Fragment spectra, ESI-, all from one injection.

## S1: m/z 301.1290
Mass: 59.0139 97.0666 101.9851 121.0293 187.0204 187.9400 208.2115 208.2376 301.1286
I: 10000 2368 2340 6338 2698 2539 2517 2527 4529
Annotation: Composition C14H21O7-; not identified further. A better scan would help confirm this. Confidence 0.94. The spectrum may be mixed. Retention time: 19.2 min. CE 30.
Peaks: 59.0139: C2H3O2- | 97.0666: C6H9O- | 121.0293: C7H5O2- (loss of C7H16O5) | 301.1286: precursor

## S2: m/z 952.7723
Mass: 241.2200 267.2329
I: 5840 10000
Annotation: Ion formula probably C56H107NO8P-. A better scan would help confirm this. Confidence 0.84. Retention time: 19.3 min. CE 30.
Peaks: 267.2329: C17H31O2-

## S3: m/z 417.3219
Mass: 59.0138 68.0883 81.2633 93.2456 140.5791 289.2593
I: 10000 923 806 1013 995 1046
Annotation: Ion formula probably C23H45O6-. Confidence 0.72. The spectrum may be mixed. Retention time: 19.2 min. CE 30.
Peaks: 59.0138: C2H3O2-

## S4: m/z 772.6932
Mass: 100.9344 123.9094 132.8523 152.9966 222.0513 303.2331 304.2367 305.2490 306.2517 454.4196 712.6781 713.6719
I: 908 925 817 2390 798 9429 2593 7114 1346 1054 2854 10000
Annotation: Ion formula probably C46H92NO7-. What was isolated is the M+2 isotope of that ion. Retention time: 19.2 min. CE 30.

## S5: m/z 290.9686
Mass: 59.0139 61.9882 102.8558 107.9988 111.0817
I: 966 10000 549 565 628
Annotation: Ranked ion formulas (unconfirmed): C8H5Cl2N4O4- (76% of fragment height). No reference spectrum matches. The spectrum may be mixed. Retention time: 19.3 min. CE 30.

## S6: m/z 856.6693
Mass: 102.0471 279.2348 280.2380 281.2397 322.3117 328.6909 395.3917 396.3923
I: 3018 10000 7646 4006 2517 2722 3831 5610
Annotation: Ion formula probably C49H93NO8P-. What was isolated is the M+2 isotope of that ion. Retention time: 19.3 min. CE 30.

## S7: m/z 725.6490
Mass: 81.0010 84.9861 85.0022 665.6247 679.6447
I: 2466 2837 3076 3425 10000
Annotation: Ion formula probably C44H86NO6-. What was isolated is the M+1 isotope of that ion. Retention time: 19.2 min. CE 30.

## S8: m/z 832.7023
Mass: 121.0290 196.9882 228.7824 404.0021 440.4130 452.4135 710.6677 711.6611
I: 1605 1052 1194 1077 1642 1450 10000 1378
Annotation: Ion formula probably C51H94NO7-. Confidence 0.65. Retention time: 19.2 min. CE 30.
Peaks: 121.0290: C7H5O2- | 710.6677: C44H88NO5- (loss of C7H6O2)

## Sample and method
Sample origin: Caenorhabditis elegans
Acquired on: Thermo Orbitrap ID-X Tribrid
Preparation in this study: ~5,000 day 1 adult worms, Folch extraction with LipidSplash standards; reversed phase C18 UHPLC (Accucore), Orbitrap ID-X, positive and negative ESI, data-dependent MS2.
Sample: material: whole worms (day 1 adults); method: negative mode lipidomics, C18; time: day 1 adult; medium: NGM plates with OP50, 51 mM NaCl; genotype: wild type
Study: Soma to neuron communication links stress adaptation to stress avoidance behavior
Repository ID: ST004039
